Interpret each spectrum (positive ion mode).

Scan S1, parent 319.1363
72.081;8
81.034;5
84.081;6
86.097;17
96.045;7
100.076;6
101.060;6
111.044;8
121.065;6
141.052;17 "C5H10NaO3+ (C7H14O5 lost)"
141.066;10
171.063;11 "C6H12NaO4+ (C6H12O4 lost)"
173.129;10
201.074;255 "C7H14NaO5+ (C5H10O3 lost)"
202.077;19
319.136;999 "precursor"
Call: Likely formula C12H24O8 ([M+Na]+, ion C12H24NaO8+). RT 0.5 min.

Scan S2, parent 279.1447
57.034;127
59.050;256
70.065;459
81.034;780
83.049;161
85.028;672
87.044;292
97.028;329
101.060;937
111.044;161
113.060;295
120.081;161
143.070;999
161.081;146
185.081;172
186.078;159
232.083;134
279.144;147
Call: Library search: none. Candidate ion formulas, none certain: C13H19N4O3+, score 0.09. By mass alone: 143.070 C7H11O3+, 120.081 C8H10N+, 113.060 C6H9O2+, 101.060 C5H9O2+, 87.044 C4H7O2+, 85.028 C4H5O2+, 83.049 C5H7O+, 70.065 C4H8N+, 59.050 C3H7O+, 57.034 C3H5O+. RT 0.5 min.

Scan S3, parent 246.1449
83.049;300 "C5H7O+ (C5H13N3O3 lost)"
100.076;658 "C5H10NO+ (C5H10N2O3 lost)"
101.060;242 "C5H9O2+ (C5H11N3O2 lost)"
102.037;405
104.053;219
116.071;309 "C5H10NO2+ (C5H10N2O2 lost)"
118.086;246 "C5H12NO2+ (C5H8N2O2 lost)"
154.086;176 "C8H12NO2+ (C2H8N2O2 lost)"
166.086;418 "C9H12NO2+ (CH8N2O2 lost)"
176.092;210 "C7H14NO4+ (C3H6N2 lost)"
182.118;237
184.043;249
184.097;203 "C9H14NO3+ (CH6N2O lost)"
200.092;260 "C9H14NO4+ (CH6N2 lost)"
212.092;260
228.123;309
230.048;239
246.144;999 "precursor"
Call: Best ion formula, uncertain: C10H20N3O4+. RT 0.6 min.

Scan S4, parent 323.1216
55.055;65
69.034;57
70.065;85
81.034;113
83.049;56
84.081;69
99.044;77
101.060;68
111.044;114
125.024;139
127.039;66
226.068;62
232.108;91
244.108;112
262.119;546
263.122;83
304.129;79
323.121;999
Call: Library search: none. No formula scored well. By mass alone: 127.039 C6H7O3+, 125.024 C6H5O3+, 111.044 C6H7O2+, 101.060 C5H9O2+, 99.044 C5H7O2+, 84.081 C5H10N+, 83.049 C5H7O+, 81.034 C5H5O+, 70.065 C4H8N+, 69.034 C4H5O+, 55.055 C4H7+. RT 0.6 min.

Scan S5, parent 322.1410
70.065;127 "C4H8N+"
81.034;160 "C5H5O+"
87.044;73 "C4H7O2+"
101.060;81 "C5H9O2+"
111.044;108 "C6H7O2+"
125.024;313 "C6H5O3+ (C9H15N3O2 lost)"
216.113;85 "C12H14N3O+ (C3H6O4 lost)"
223.108;75 "C11H15N2O3+ (C4H5NO2 lost)"
232.108;154 "C12H14N3O2+ (C3H6O3 lost)"
244.108;337 "C13H14N3O2+ (C2H6O3 lost)"
245.111;62
262.118;999 "C13H16N3O3+ (C2H4O2 lost)"
263.122;123
286.119;110 "C15H16N3O3+ (2 H2O lost)"
304.129;324 "C15H18N3O4+ (H2O lost)"
305.113;68 "C15H17N2O5+ (NH3 lost)"
305.150;123
322.141;192 "precursor"
Call: Likely formula C15H19N3O5 ([M+H]+, ion C15H20N3O5+). RT 0.6 min.

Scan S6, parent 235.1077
87.044;91 "C4H7O2+ (C8H8N2O lost)"
100.076;197 "C5H10NO+ (C7H5NO2 lost)"
101.060;130 "C5H9O2+ (C7H6N2O lost)"
112.076;108 "C6H10NO+ (C6H5NO2 lost)"
120.081;178 "C8H10N+ (C4H5NO3 lost)"
131.061;108 "C8H7N2+ (C4H8O3 lost)"
144.102;137
146.027;97
156.102;264
162.091;88 "C10H12NO+ (C2H3NO2 lost)"
172.097;184
174.113;238
192.123;117
216.123;322
217.097;999 "C12H13N2O2+ (H2O lost)"
218.081;93 "C12H12NO3+ (NH3 lost)"
218.101;117
235.108;645 "precursor"
Call: Ion formula C12H15N2O3+; adduct and structure open. This scan alone may not settle the call. RT 0.6 min.

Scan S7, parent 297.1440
55.055;118 "C4H7+"
83.049;80 "C5H7O+"
101.060;232 "C5H9O2+ (C9H12N2O3 lost)"
111.055;37
116.070;29
151.087;87 "C8H11N2O+ (C6H10O4 lost)"
155.118;27
179.082;448 "C9H11N2O2+ (C5H10O3 lost)"
180.085;62
193.097;26
197.092;36
199.108;54 "C9H15N2O3+ (C5H6O2 lost)"
251.102;39
251.138;28
279.134;999 "C14H19N2O4+ (H2O lost)"
280.117;28
280.136;142
297.143;589 "precursor"
Call: Likely formula C14H20N2O5 ([M+H]+, ion C14H21N2O5+). This scan alone may not settle the call. RT 0.6 min.

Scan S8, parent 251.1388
55.055;52 "C4H7+ (C9H12N2O3 lost)"
81.034;38 "C5H5O+ (C8H14N2O2 lost)"
87.044;50 "C4H7O2+ (C9H12N2O lost)"
96.044;42 "C5H6NO+ (C8H13NO2 lost)"
100.076;97 "C5H10NO+ (C8H9NO2 lost)"
101.060;120 "C5H9O2+ (C8H10N2O lost)"
107.049;439 "C7H7O+ (C6H12N2O2 lost)"
145.097;472 "C6H13N2O2+ (C7H6O lost)"
146.093;238
151.087;41 "C8H11N2O+ (C5H8O2 lost)"
152.071;73 "C8H10NO2+ (C5H9NO lost)"
206.081;46 "C11H12NO3+ (C2H7N lost)"
207.113;36 "C11H15N2O2+ (C2H4O lost)"
217.097;30 "C12H13N2O2+ (CH6O lost)"
233.129;43 "C13H17N2O2+ (H2O lost)"
234.112;39 "C13H16NO3+ (NH3 lost)"
235.144;40
251.139;999 "precursor"
Call: Best ion formula, uncertain: C13H19N2O3+. RT 0.6 min.

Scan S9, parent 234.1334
74.060;537 "C3H8NO+ (C7H12O4 lost)"
86.096;147 "C5H12N+ (C5H8O5 lost)"
100.076;227 "C5H10NO+ (C5H10O4 lost)"
101.060;89 "C5H9O2+ (C5H11NO3 lost)"
112.076;119 "C6H10NO+ (C4H10O4 lost)"
130.086;91 "C6H12NO2+ (C4H8O3 lost)"
131.061;101
132.102;109 "C6H14NO2+ (C4H6O3 lost)"
146.027;443
156.102;447 "C8H14NO2+ (C2H6O3 lost)"
172.096;91 "C8H14NO3+ (C2H6O2 lost)"
174.113;285 "C8H16NO3+ (C2H4O2 lost)"
192.033;277
192.123;177 "C8H18NO4+ (C2H2O lost)"
193.930;91
216.123;476 "C10H18NO4+ (H2O lost)"
217.097;999
234.132;89 "precursor"
Call: Likely formula C10H19NO5 ([M+H]+, ion C10H20NO5+). RT 0.6 min.

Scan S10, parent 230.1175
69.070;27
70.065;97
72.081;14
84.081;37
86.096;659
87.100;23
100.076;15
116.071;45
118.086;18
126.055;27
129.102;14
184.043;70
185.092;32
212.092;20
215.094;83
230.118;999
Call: Ion formula C14H16NO2+; adduct and structure open. RT 0.7 min.

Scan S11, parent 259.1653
55.055;39 "C4H7+"
70.065;30 "C4H8N+ (C8H15NO4 lost)"
86.096;39 "C5H12N+ (C7H11NO4 lost)"
96.044;33 "C5H6NO+ (C7H17NO3 lost)"
100.076;50 "C5H10NO+ (C7H13NO3 lost)"
101.060;275 "C5H9O2+ (C7H14N2O2 lost)"
130.050;42 "C5H8NO3+ (C7H15NO lost)"
132.102;29 "C6H14NO2+ (C6H9NO2 lost)"
149.084;41 "C9H11NO+•"
159.113;24 "C7H15N2O2+ (C5H8O2 lost)"
170.081;35 "C8H12NO3+ (C4H11NO lost)"
185.104;105
196.097;40 "C10H14NO3+ (C2H9NO lost)"
197.129;27 "C10H17N2O2+ (C2H6O2 lost)"
213.098;65
214.108;61 "C10H16NO4+ (C2H7N lost)"
242.149;33
259.165;999 "precursor"
Call: Best ion formula, uncertain: C12H23N2O4+. RT 0.7 min.

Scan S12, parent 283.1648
55.055;53 "C4H7+"
70.065;46 "C4H8N+"
81.045;42 "C4H5N2+"
83.060;80 "C4H7N2+"
101.060;75 "C5H9O2+ (C9H14N2O2 lost)"
107.060;56 "C6H7N2+ (C8H16O4 lost)"
124.087;43
125.071;54 "C6H9N2O+ (C8H14O3 lost)"
182.082;41 "C9H12NO3+ (C5H11NO lost)"
183.113;156 "C9H15N2O2+ (C5H8O2 lost)"
208.061;70
209.092;50 "C10H13N2O3+ (C4H10O lost)"
225.087;47 "C10H13N2O4+ (C4H10 lost)"
237.087;67
250.071;73
266.102;46
266.186;175
283.165;999 "precursor"
Call: Best ion formula, uncertain: C14H23N2O4+. This ion alone may not settle the call. RT 0.7 min.

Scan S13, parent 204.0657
72.081;79
86.096;41
97.028;17
100.076;80
108.045;58 "C6H6NO+ (C5H4O2 lost)"
109.065;32
112.076;38
120.081;19
132.102;39
139.095;18
158.081;17
158.154;32
169.086;18
176.071;785 "C10H10NO2+ (CO lost)"
177.074;91
178.050;18
186.092;18
204.066;999 "precursor"
Call: Best ion formula, uncertain: C11H10NO3+. RT 0.7 min.

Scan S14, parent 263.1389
55.055;127 "C4H7+"
70.065;34 "C4H8N+ (C10H11NO3 lost)"
81.034;38 "C5H5O+ (C9H14N2O2 lost)"
83.049;42 "C5H7O+ (C9H12N2O2 lost)"
100.076;49 "C5H10NO+ (C9H9NO2 lost)"
101.060;171 "C5H9O2+ (C9H10N2O lost)"
111.044;37 "C6H7O2+ (C8H12N2O lost)"
116.071;36 "C5H10NO2+ (C9H9NO lost)"
122.071;379
136.076;38 "C8H10NO+ (C6H9NO2 lost)"
144.048;97
145.076;35 "C9H9N2+ (C5H10O3 lost)"
163.087;284 "C9H11N2O+ (C5H8O2 lost)"
164.071;40 "C9H10NO2+ (C5H9NO lost)"
165.102;293 "C9H13N2O+ (C5H6O2 lost)"
246.062;88
246.112;39 "C14H16NO3+ (NH3 lost)"
263.139;999 "precursor"
Call: Ion formula C14H19N2O3+; adduct and structure open. This scan alone may not settle the call. RT 0.7 min.

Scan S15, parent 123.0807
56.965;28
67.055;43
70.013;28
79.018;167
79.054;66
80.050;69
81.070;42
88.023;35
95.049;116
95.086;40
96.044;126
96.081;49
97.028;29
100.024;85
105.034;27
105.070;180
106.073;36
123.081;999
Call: Likely formula C8H10O ([M+H]+, ion C8H11O+). RT 0.7 min.

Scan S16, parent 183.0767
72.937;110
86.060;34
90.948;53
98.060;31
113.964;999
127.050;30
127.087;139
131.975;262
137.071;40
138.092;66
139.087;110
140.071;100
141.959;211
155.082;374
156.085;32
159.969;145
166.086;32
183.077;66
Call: Best ion formula, uncertain: C8H11N2O3+. This ion alone may not settle the call. Much of the strong signal is not assigned to this ion. RT 0.7 min.

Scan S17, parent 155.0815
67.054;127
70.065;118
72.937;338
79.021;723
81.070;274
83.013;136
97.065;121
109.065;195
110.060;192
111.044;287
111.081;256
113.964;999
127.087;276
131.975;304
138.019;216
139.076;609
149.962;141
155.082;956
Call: Likely formula C7H10N2O2 ([M+H]+, ion C7H11N2O2+). RT 0.7 min.

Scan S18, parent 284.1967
70.065;132 "C4H8N+"
81.045;140 "C4H5N2+"
107.060;175 "C6H7N2+ (C8H19NO3 lost)"
124.087;320 "C6H10N3+ (C8H16O3 lost)"
125.071;293 "C6H9N2O+ (C8H17NO2 lost)"
142.098;350 "C6H12N3O+ (C8H14O2 lost)"
142.123;107 "C8H16NO+ (C6H10N2O2 lost)"
146.060;202 "C9H8NO+ (C5H18N2O2 lost)"
156.066;118 "C7H10NO3+ (C7H16N2 lost)"
173.092;100 "C7H13N2O3+ (C7H13N lost)"
188.071;724
205.097;157
208.061;168
248.175;217 "C14H22N3O+ (2 H2O lost)"
250.071;92
266.186;999 "C14H24N3O2+ (H2O lost)"
267.190;120
284.197;543 "precursor"
Call: Likely formula C14H25N3O3 ([M+H]+, ion C14H26N3O3+). RT 0.7 min.

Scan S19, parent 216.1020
84.044;37
93.070;38
96.044;278 "C5H6NO+ (C8H8O lost)"
100.076;28
102.055;23
121.065;999 "C8H9O+ (C5H5NO lost)"
122.068;85
125.024;36
130.050;128
138.092;121
148.061;86
152.107;87
172.133;27
180.102;58
198.077;37
198.113;324
199.116;45
216.102;250 "precursor"
Call: Best ion formula, uncertain: C13H14NO2+. RT 0.7 min.

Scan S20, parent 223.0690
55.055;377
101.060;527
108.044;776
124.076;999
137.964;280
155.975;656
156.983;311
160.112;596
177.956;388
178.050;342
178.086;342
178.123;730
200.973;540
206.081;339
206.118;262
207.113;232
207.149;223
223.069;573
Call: Ion formula C8H12N2NaO4+; adduct and structure open. This ion alone may not settle the call. RT 0.8 min.

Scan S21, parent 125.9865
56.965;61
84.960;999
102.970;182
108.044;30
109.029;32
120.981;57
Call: Probably not a sample metabolite as such: calcium adduct ion, CaC3H4NO2+. RT 0.8 min.

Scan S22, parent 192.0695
55.018;144 "C3H3O+ (C4H11NO2S lost)"
86.060;697 "C4H8NO+ (C3H6O2S lost)"
102.037;81 "C4H8NS+ (C3H6O3 lost)"
105.001;237 "C3H5O2S+ (C4H9NO lost)"
132.048;999 "C5H10NOS+ (C2H4O2 lost)"
133.032;345 "C5H9O2S+ (C2H5NO lost)"
133.051;69
137.060;147
141.971;61
142.979;56
146.060;168
147.063;64
155.070;61
170.914;54
170.973;105
174.058;100 "C7H12NO2S+ (H2O lost)"
188.925;81
192.066;107
Call: [M+H]+ of C7H13NO3S, probably 3-(2-acetamidoethylsulfanyl)propanoic acid, CC(=O)NCCSCCC(=O)O. Class: Carboxylic acids and derivatives. RT 0.8 min.
Possible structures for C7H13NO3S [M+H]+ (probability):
  0.71 3-(2-acetamidoethylsulfanyl)propanoic acid, CC(=O)NCCSCCC(=O)O
  0.29 not listed

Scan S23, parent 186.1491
55.935;127
70.065;65 "C4H8N+ (C6H12O2 lost)"
81.070;60 "C6H9+ (C4H11NO2 lost)"
84.081;125 "C5H10N+ (C5H10O2 lost)"
105.935;112
109.065;86 "C7H9O+ (C3H11NO lost)"
116.952;63
123.946;70
126.092;93 "C7H12NO+ (C3H8O lost)"
128.951;98
140.071;114
140.144;618 "C9H18N+ (CH2O2 lost)"
141.147;69
142.086;82 "C7H12NO2+ (C3H8 lost)"
163.940;168
168.066;61
181.951;61
186.149;999 "precursor"
Call: Likely formula C10H19NO2 ([M+H]+, ion C10H20NO2+). RT 0.8 min.

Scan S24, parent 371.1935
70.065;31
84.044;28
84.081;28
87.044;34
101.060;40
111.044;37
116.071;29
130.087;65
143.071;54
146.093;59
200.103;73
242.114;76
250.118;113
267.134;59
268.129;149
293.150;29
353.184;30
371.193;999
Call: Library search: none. Candidate ion formulas, none certain: C16H27N4O6+, score 0.45. Precursor loses H2O to 353.184. By mass alone: 146.093 C5H12N3O2+, 143.071 C7H11O3+, 130.087 C6H12NO2+, 116.071 C5H10NO2+, 111.044 C6H7O2+, 101.060 C5H9O2+, 87.044 C4H7O2+, 84.081 C5H10N+, 84.044 C4H6NO+, 70.065 C4H8N+. RT 0.8 min.

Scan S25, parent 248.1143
70.065;68 "C4H8N+ (C7H6N4O2 lost)"
81.034;45 "C5H5O+ (C6H9N5O lost)"
100.076;107 "C5H10NO+ (C6H4N4O lost)"
112.076;85 "C6H10NO+ (C5H4N4O lost)"
116.071;81 "C5H10NO2+ (C6H4N4 lost)"
124.040;56 "C6H6NO2+ (C5H8N4 lost)"
150.055;55 "C8H8NO2+ (C3H6N4 lost)"
156.102;380
157.105;60
184.097;56
202.108;147
204.102;51
215.081;55 "C10H9N5O+•"
224.927;106
230.103;233 "C11H12N5O+ (H2O lost)"
230.115;45
231.113;88 "C11H13N5O+•"
248.114;999 "precursor"
Call: Likely formula C11H13N5O2 ([M+H]+, ion C11H14N5O2+). RT 0.8 min.

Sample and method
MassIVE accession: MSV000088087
